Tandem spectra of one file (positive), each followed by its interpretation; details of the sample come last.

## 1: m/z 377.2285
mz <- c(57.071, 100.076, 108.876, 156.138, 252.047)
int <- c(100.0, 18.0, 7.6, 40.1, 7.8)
Fragments with one fitting formula: 100.076 C5H10NO+, 57.071 C4H9+. Tentative formulas, best first: C17H33N2O7+ (79% of fragment height). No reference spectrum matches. Retention time: 4775 s.

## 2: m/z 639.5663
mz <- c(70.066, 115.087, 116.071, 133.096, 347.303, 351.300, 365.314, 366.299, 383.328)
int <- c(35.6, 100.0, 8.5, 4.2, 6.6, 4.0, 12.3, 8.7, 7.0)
ion <- c("C4H8N+", "C5H11N2O+", "C5H10NO2+", "C5H13N2O2+", "C22H39N2O+", "C21H39N2O2+", "C22H41N2O2+", "C22H40NO3+", "C22H43N2O3+")
Likely formula C38H74N2O5 ([M+H]+, ion C38H75N2O5+). Likely class: Carboxylic acids and derivatives. (p = 0.96). Retention time: 4762 s.
Candidates for C38H74N2O5 [M+H]+, with the chance of each: CCCCCCCCCCCCCCCCC(=O)OC(CCCCCCCCCCCCC)CC(=O)NC(CCCN)C(=O)O (in silico) 0.08; CCCCCCCCCCCCCCCCC(=O)OC(CCCCCCCC)CCCCCCC(=O)NC(CCCN)C(=O)O 0.03; CC(C)CCCCCCCCCCCCCC(=O)OC(CCCCCCCCCCC(C)C)CC(=O)NC(CCCN)C(=O)O (in silico) 0.03; other 0.86

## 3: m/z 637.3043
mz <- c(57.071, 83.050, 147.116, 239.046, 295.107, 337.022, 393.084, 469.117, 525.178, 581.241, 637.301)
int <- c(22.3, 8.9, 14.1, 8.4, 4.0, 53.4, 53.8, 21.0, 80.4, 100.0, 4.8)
ion <- c("C4H9+", "C5H7O+", "C11H15+", "C11H12O4P+", NA, "C11H15O8P2+", "C15H23O8P2+", "C21H27O8P2+", "C25H35O8P2+", "C29H43O8P2+ loss of C4H8", "C33H51O8P2+ precursor")
Tentatively CC(C)(C)c1ccc(OP2(=O)OCC3(CO2)COP(=O)(Oc2ccc(C(C)(C)C)cc2C(C)(C)C)OC3)c(C(C)(C)C)c1 (C33H50O8P2, [M+H]+). Likely class: Organic phosphoric acids and derivatives. (p = 0.65). Retention time: 4765 s.
Candidates for C33H50O8P2 [M+H]+, with the chance of each: CC(C)(C)c1ccc(OP2(=O)OCC3(CO2)COP(=O)(Oc2ccc(C(C)(C)C)cc2C(C)(C)C)OC3)c(C(C)(C)C)c1 0.65; other 0.35

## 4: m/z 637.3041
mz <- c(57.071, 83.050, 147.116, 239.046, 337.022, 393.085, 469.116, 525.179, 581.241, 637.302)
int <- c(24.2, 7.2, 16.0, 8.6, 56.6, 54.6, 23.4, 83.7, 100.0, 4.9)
ion <- c("C4H9+", "C5H7O+", "C11H15+", "C11H12O4P+", "C11H15O8P2+", "C15H23O8P2+", "C21H27O8P2+", "C25H35O8P2+", "C29H43O8P2+ loss of C4H8", "C33H51O8P2+ precursor")
Tentatively CC(C)(C)c1ccc(OP2(=O)OCC3(CO2)COP(=O)(Oc2ccc(C(C)(C)C)cc2C(C)(C)C)OC3)c(C(C)(C)C)c1 (C33H50O8P2, [M+H]+). Likely class: Organic phosphoric acids and derivatives. (p = 0.65). Retention time: 4770 s.
Candidates for C33H50O8P2 [M+H]+, with the chance of each: CC(C)(C)c1ccc(OP2(=O)OCC3(CO2)COP(=O)(Oc2ccc(C(C)(C)C)cc2C(C)(C)C)OC3)c(C(C)(C)C)c1 0.65; other 0.35

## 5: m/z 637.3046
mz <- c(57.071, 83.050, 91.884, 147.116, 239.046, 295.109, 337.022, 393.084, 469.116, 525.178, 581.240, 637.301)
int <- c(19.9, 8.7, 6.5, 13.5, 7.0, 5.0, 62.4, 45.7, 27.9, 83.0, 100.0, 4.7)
ion <- c("C4H9+", "C5H7O+", NA, "C11H15+", "C11H12O4P+", "C15H20O4P+", "C11H15O8P2+", "C15H23O8P2+", "C21H27O8P2+", "C25H35O8P2+", "C29H43O8P2+ loss of C4H8", "C33H51O8P2+ precursor")
Tentatively CC(C)(C)c1ccc(OP2(=O)OCC3(CO2)COP(=O)(Oc2ccc(C(C)(C)C)cc2C(C)(C)C)OC3)c(C(C)(C)C)c1 (C33H50O8P2, [M+H]+). Likely class: Organic phosphoric acids and derivatives. (p = 0.65). Retention time: 4764 s.
Candidates for C33H50O8P2 [M+H]+, with the chance of each: CC(C)(C)c1ccc(OP2(=O)OCC3(CO2)COP(=O)(Oc2ccc(C(C)(C)C)cc2C(C)(C)C)OC3)c(C(C)(C)C)c1 0.65; other 0.35

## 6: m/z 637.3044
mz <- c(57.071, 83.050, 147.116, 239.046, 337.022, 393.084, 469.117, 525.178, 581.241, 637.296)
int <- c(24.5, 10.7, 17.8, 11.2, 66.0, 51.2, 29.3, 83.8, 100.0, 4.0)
ion <- c("C4H9+", "C5H7O+", "C11H15+", "C11H12O4P+", "C11H15O8P2+", "C15H23O8P2+", "C21H27O8P2+", "C25H35O8P2+", "C29H43O8P2+ loss of C4H8", "C33H51O8P2+ precursor")
Tentatively CC(C)(C)c1ccc(OP2(=O)OCC3(CO2)COP(=O)(Oc2ccc(C(C)(C)C)cc2C(C)(C)C)OC3)c(C(C)(C)C)c1 (C33H50O8P2, [M+H]+). Likely class: Organic phosphoric acids and derivatives. (p = 0.65). Retention time: 4761 s.
Candidates for C33H50O8P2 [M+H]+, with the chance of each: CC(C)(C)c1ccc(OP2(=O)OCC3(CO2)COP(=O)(Oc2ccc(C(C)(C)C)cc2C(C)(C)C)OC3)c(C(C)(C)C)c1 0.65; other 0.35

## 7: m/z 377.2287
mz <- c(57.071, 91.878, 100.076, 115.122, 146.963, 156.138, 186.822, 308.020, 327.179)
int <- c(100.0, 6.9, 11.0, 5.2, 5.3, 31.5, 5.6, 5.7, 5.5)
Fragments with one fitting formula: 100.076 C5H10NO+, 57.071 C4H9+. Tentative formulas, best first: C17H33N2O7+ (64% of fragment height). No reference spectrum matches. Retention time: 4772 s.

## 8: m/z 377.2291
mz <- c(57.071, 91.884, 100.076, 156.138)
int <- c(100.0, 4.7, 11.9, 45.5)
Fragments with one fitting formula: 100.076 C5H10NO+, 57.071 C4H9+. Tentative formulas, best first: C17H33N2O7+ (81% of fragment height). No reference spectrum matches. Retention time: 4786 s.

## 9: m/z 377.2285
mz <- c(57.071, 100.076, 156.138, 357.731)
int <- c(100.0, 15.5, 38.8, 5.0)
Fragments with one fitting formula: 100.076 C5H10NO+, 57.071 C4H9+. Tentative formulas, best first: C17H33N2O7+ (77% of fragment height). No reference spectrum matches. Retention time: 4780 s.

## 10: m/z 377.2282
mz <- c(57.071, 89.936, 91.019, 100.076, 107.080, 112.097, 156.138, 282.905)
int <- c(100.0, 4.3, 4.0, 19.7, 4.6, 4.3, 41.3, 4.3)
Fragments with one fitting formula: 100.076 C5H10NO+, 57.071 C4H9+. Tentative formulas, best first: C17H33N2O7+ (69% of fragment height). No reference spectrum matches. Retention time: 4770 s.

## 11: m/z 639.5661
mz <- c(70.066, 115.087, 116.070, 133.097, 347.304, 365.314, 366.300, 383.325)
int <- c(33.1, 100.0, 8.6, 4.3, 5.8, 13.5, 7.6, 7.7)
ion <- c("C4H8N+", "C5H11N2O+", "C5H10NO2+", "C5H13N2O2+", "C22H39N2O+", "C22H41N2O2+", "C22H40NO3+", "C22H43N2O3+")
Likely formula C38H74N2O5 ([M+H]+, ion C38H75N2O5+). Likely class: Carboxylic acids and derivatives. (p = 0.96). Retention time: 4764 s.
Candidates for C38H74N2O5 [M+H]+, with the chance of each: CCCCCCCCCCCCCCCCC(=O)OC(CCCCCCCCCCCCC)CC(=O)NC(CCCN)C(=O)O (in silico) 0.08; CCCCCCCCCCCCCCCCC(=O)OC(CCCCCCCC)CCCCCCC(=O)NC(CCCN)C(=O)O 0.03; CC(C)CCCCCCCCCCCCCC(=O)OC(CCCCCCCCCCC(C)C)CC(=O)NC(CCCN)C(=O)O (in silico) 0.03; other 0.86

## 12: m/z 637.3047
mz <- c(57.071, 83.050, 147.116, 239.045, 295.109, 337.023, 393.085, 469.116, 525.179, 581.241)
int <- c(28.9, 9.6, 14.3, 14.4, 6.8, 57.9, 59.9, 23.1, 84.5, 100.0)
ion <- c("C4H9+", "C5H7O+", "C11H15+", "C11H12O4P+", NA, "C11H15O8P2+", "C15H23O8P2+", "C21H27O8P2+", "C25H35O8P2+", "C29H43O8P2+ loss of C4H8")
Tentatively CC(C)(C)c1ccc(OP2(=O)OCC3(CO2)COP(=O)(Oc2ccc(C(C)(C)C)cc2C(C)(C)C)OC3)c(C(C)(C)C)c1 (C33H50O8P2, [M+H]+). Likely class: Organic phosphoric acids and derivatives. (p = 0.65). Retention time: 4762 s.
Candidates for C33H50O8P2 [M+H]+, with the chance of each: CC(C)(C)c1ccc(OP2(=O)OCC3(CO2)COP(=O)(Oc2ccc(C(C)(C)C)cc2C(C)(C)C)OC3)c(C(C)(C)C)c1 0.65; other 0.35

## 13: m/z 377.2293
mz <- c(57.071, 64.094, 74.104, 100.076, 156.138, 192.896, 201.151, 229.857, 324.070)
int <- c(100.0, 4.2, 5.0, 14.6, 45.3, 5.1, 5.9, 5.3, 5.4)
Fragments with one fitting formula: 100.076 C5H10NO+, 57.071 C4H9+. Tentative formulas, best first: C17H33N2O7+ (67% of fragment height). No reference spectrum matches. Retention time: 4782 s.

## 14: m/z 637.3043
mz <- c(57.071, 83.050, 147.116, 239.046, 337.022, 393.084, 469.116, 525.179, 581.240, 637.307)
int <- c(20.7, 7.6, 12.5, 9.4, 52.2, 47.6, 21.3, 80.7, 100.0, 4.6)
ion <- c("C4H9+", "C5H7O+", "C11H15+", "C11H12O4P+", "C11H15O8P2+", "C15H23O8P2+", "C21H27O8P2+", "C25H35O8P2+", "C29H43O8P2+ loss of C4H8", "C33H51O8P2+ precursor")
Tentatively CC(C)(C)c1ccc(OP2(=O)OCC3(CO2)COP(=O)(Oc2ccc(C(C)(C)C)cc2C(C)(C)C)OC3)c(C(C)(C)C)c1 (C33H50O8P2, [M+H]+). Likely class: Organic phosphoric acids and derivatives. (p = 0.65). Retention time: 4769 s.
Candidates for C33H50O8P2 [M+H]+, with the chance of each: CC(C)(C)c1ccc(OP2(=O)OCC3(CO2)COP(=O)(Oc2ccc(C(C)(C)C)cc2C(C)(C)C)OC3)c(C(C)(C)C)c1 0.65; other 0.35

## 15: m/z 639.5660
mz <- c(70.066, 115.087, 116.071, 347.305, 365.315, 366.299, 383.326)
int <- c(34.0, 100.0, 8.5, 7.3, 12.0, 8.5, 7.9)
ion <- c("C4H8N+", "C5H11N2O+", "C5H10NO2+", "C22H39N2O+", "C22H41N2O2+", "C22H40NO3+", "C22H43N2O3+")
Likely formula C38H74N2O5 ([M+H]+, ion C38H75N2O5+). Likely class: Carboxylic acids and derivatives. (p = 0.96). Retention time: 4761 s.
Candidates for C38H74N2O5 [M+H]+, with the chance of each: CCCCCCCCCCCCCCCCC(=O)OC(CCCCCCCCCCCCC)CC(=O)NC(CCCN)C(=O)O (in silico) 0.08; CCCCCCCCCCCCCCCCC(=O)OC(CCCCCCCC)CCCCCCC(=O)NC(CCCN)C(=O)O 0.03; CC(C)CCCCCCCCCCCCCC(=O)OC(CCCCCCCCCCC(C)C)CC(=O)NC(CCCN)C(=O)O (in silico) 0.03; other 0.86

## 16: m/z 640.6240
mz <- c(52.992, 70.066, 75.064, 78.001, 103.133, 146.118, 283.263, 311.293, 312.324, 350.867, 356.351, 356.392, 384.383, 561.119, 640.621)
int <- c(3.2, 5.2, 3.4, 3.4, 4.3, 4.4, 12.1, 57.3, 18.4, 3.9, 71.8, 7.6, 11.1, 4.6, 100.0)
ion <- c(NA, "C4H8N+", NA, NA, NA, "C7H16NO2+", "C18H35O2+", "C20H39O2+", "C20H42NO+", NA, "C22H46NO2+", NA, "C24H50NO2+", NA, "C40H82NO4+ precursor")
Ion formula probably C40H82NO4+. (p = 0.60). Retention time: 4790 s.

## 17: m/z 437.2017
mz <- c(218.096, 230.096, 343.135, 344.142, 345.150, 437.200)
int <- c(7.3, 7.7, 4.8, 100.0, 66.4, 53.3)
ion <- c("C16H12N+", "C17H12N+", NA, "C26H18N+ loss of C6H7N", "C26H19N+•", "C32H25N2+ precursor")
Likely formula C32H24N2 ([M+H]+, ion C32H25N2+). (p = 0.77). Retention time: 4783 s.

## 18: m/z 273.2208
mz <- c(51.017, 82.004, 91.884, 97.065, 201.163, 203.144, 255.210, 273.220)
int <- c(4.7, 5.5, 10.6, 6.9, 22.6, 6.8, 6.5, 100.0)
ion <- c(NA, NA, NA, "C6H9O+", "C15H21+ loss of C4H8O", NA, "C19H27+ loss of H2O", "C19H29O+ precursor")
Ion formula probably C19H29O+. (p = 0.85). Retention time: 4764 s.
Candidates for C19H28O [M+H]+, with the chance of each: CC12CCCC=C1C=CC1C2CCC2(C)C(O)CCC12 0.07; 2-Androstenone, CC12CCC3C(CCC4CC=CCC43C)C1CCC2=O 0.03; CCC12CCC3C4CCCC=C4CCC3C1CCC2=O 0.03; other 0.87

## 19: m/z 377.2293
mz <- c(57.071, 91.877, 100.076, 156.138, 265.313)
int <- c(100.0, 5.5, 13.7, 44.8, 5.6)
Fragments with one fitting formula: 100.076 C5H10NO+, 57.071 C4H9+. Tentative formulas, best first: C17H33N2O7+ (77% of fragment height). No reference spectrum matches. Retention time: 4787 s.

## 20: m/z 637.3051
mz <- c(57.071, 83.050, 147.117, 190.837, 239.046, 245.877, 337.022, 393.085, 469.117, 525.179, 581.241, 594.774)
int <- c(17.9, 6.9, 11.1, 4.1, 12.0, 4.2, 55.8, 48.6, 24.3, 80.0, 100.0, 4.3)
ion <- c("C4H9+", "C5H7O+", "C11H15+", NA, "C11H12O4P+", NA, "C11H15O8P2+", "C15H23O8P2+", "C21H27O8P2+", "C25H35O8P2+", "C29H43O8P2+ loss of C4H8", NA)
Tentatively CC(C)(C)c1ccc(OP2(=O)OCC3(CO2)COP(=O)(Oc2ccc(C(C)(C)C)cc2C(C)(C)C)OC3)c(C(C)(C)C)c1 (C33H50O8P2, [M+H]+). Likely class: Organic phosphoric acids and derivatives. (p = 0.65). Retention time: 4759 s.
Candidates for C33H50O8P2 [M+H]+, with the chance of each: CC(C)(C)c1ccc(OP2(=O)OCC3(CO2)COP(=O)(Oc2ccc(C(C)(C)C)cc2C(C)(C)C)OC3)c(C(C)(C)C)c1 0.65; other 0.35

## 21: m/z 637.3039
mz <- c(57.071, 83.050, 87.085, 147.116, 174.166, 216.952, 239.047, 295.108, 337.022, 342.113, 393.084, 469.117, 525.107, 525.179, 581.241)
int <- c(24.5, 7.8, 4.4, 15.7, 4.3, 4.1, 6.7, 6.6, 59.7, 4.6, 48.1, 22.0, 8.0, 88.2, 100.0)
ion <- c("C4H9+", "C5H7O+", NA, "C11H15+", NA, NA, "C11H12O4P+", NA, "C11H15O8P2+", NA, "C15H23O8P2+", "C21H27O8P2+", NA, "C25H35O8P2+", "C29H43O8P2+ loss of C4H8")
Tentatively CC(C)(C)c1ccc(OP2(=O)OCC3(CO2)COP(=O)(Oc2ccc(C(C)(C)C)cc2C(C)(C)C)OC3)c(C(C)(C)C)c1 (C33H50O8P2, [M+H]+). Likely class: Organic phosphoric acids and derivatives. (p = 0.65). Retention time: 4771 s.
Candidates for C33H50O8P2 [M+H]+, with the chance of each: CC(C)(C)c1ccc(OP2(=O)OCC3(CO2)COP(=O)(Oc2ccc(C(C)(C)C)cc2C(C)(C)C)OC3)c(C(C)(C)C)c1 0.65; other 0.35

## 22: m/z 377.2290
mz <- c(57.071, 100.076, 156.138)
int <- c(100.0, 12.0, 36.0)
Fragments with one fitting formula: 100.076 C5H10NO+, 57.071 C4H9+. Tentative formulas, best first: C17H33N2O7+ (81% of fragment height). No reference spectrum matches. Retention time: 4783 s.

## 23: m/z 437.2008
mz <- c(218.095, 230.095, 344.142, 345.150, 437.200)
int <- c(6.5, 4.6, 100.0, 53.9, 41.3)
ion <- c("C16H12N+", "C17H12N+", "C26H18N+ loss of C6H7N", "C26H19N+•", "C32H25N2+ precursor")
Likely formula C32H24N2 ([M+H]+, ion C32H25N2+). (p = 0.77). Retention time: 4781 s.

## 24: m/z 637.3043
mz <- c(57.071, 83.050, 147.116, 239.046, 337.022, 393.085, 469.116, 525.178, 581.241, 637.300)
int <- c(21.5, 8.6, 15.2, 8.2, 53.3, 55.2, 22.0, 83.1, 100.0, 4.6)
ion <- c("C4H9+", "C5H7O+", "C11H15+", "C11H12O4P+", "C11H15O8P2+", "C15H23O8P2+", "C21H27O8P2+", "C25H35O8P2+", "C29H43O8P2+ loss of C4H8", "C33H51O8P2+ precursor")
Tentatively CC(C)(C)c1ccc(OP2(=O)OCC3(CO2)COP(=O)(Oc2ccc(C(C)(C)C)cc2C(C)(C)C)OC3)c(C(C)(C)C)c1 (C33H50O8P2, [M+H]+). Likely class: Organic phosphoric acids and derivatives. (p = 0.65). Retention time: 4767 s.
Candidates for C33H50O8P2 [M+H]+, with the chance of each: CC(C)(C)c1ccc(OP2(=O)OCC3(CO2)COP(=O)(Oc2ccc(C(C)(C)C)cc2C(C)(C)C)OC3)c(C(C)(C)C)c1 0.65; other 0.35

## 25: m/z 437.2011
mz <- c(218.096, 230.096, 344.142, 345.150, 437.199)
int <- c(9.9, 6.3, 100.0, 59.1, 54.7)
ion <- c("C16H12N+", "C17H12N+", "C26H18N+ loss of C6H7N", "C26H19N+•", "C32H25N2+ precursor")
Likely formula C32H24N2 ([M+H]+, ion C32H25N2+). (p = 0.77). Retention time: 4780 s.

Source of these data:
Organism or sample type: Streptomyces coelicolor
Acquired on: Diones UltiMate 3000
Preparation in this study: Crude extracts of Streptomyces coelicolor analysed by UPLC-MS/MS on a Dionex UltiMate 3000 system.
Study: Streptomyces data August 2019
MassIVE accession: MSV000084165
